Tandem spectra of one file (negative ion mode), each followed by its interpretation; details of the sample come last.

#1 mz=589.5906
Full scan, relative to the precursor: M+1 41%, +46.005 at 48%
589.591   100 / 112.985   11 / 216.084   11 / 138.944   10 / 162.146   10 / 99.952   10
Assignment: Likely inorganic or metal-containing ion. It comes off at 12.3 min. Collision energy 35.

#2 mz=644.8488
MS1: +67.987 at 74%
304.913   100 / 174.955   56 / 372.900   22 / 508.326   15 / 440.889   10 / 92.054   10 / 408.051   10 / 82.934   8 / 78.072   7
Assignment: Likely inorganic or metal-containing ion. It comes off at 12.3 min. Collision energy 35.

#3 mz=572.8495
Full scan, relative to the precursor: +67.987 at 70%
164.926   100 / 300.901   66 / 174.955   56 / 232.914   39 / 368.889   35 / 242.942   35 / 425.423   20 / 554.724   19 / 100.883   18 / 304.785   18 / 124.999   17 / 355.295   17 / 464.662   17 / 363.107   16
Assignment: Likely inorganic or metal-containing ion. It comes off at 12.4 min. Collision energy 35.

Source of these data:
Species: Homo sapiens
MS platform: Obitrap ID-X Tribrid
Study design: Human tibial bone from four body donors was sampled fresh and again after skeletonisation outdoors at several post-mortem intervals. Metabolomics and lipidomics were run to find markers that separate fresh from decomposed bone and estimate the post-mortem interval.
Run details: clinical group: deceased body donor; material: tibial bone; decomposition stage: Skeletonised; time: 872 days post-mortem; method: HILIC, negative ESI, metabolomics
Study: The “ForensOMICS” approach to forensic post-mortem interval estimation: combining metabolomics, lipidomics and proteomics for the analysis human skeletal remains
Accession: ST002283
